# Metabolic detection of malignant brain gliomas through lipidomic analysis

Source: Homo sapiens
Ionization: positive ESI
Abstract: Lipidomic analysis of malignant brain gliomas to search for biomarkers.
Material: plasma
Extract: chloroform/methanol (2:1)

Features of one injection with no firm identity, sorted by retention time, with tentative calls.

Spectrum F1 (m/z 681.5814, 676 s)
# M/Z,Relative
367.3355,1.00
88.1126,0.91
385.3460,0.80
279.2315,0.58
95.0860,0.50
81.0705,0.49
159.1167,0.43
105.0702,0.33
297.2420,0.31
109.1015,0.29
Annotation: Peaks explained: 385.3460 C27H45O+, 367.3355 C27H43+. Ion formula probably C45H77O4+. (p = 0.51)

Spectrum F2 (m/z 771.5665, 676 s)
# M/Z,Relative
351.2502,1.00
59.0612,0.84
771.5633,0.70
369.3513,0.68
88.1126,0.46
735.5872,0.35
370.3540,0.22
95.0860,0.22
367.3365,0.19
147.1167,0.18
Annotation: Low-mass fragments fit 147.1167 C11H15+, 95.0860 C7H11+, 88.1126 C5H14N+, 59.0612 C2H7N2+.

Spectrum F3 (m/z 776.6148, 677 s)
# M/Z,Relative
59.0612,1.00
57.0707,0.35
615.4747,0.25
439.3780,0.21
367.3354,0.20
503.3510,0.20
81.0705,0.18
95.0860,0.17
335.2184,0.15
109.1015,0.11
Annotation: Low-mass fragments fit 109.1015 C8H13+, 95.0860 C7H11+, 81.0705 C6H9+, 59.0612 C2H7N2+, 57.0707 C4H9+.

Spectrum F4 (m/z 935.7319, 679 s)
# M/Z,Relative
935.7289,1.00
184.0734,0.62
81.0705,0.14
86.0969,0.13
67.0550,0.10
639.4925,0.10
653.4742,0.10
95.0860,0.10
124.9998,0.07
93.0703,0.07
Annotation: Low-mass fragments fit 95.0860 C7H11+, 93.0703 C7H9+, 86.0969 C5H12N+, 81.0705 C6H9+, 67.0550 C5H7+.

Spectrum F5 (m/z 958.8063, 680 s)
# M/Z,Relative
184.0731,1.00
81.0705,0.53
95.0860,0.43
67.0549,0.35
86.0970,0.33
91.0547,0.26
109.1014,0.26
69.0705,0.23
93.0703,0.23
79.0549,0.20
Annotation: Low-mass fragments fit 95.0860 C7H11+, 91.0547 C7H7+, 86.0970 C5H12N+, 81.0705 C6H9+, 67.0549 C5H7+. Commonly read as 91.0547 (benzyl or tropylium), though other structures fit.

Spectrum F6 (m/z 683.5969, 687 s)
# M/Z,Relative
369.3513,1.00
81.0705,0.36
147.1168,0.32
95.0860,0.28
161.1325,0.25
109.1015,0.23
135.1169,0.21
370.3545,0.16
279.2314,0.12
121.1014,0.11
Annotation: Peaks explained: 369.3513 C27H45+, 147.1168 C11H15+, 95.0860 C7H11+, 81.0705 C6H9+. Ion formula probably C45H79O4+. (p = 0.80)

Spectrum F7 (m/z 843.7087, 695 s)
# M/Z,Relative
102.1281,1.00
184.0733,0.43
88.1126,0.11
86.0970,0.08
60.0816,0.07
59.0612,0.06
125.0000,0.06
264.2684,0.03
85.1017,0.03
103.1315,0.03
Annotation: Low-mass fragments fit 102.1281 C6H16N+, 88.1126 C5H14N+, 86.0970 C5H12N+, 60.0816 C3H10N+, 59.0612 C2H7N2+.

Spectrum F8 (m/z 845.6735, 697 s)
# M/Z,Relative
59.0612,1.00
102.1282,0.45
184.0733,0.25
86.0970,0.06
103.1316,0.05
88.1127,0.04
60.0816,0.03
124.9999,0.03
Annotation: Low-mass fragments fit 102.1282 C6H16N+, 86.0970 C5H12N+, 59.0612 C2H7N2+.
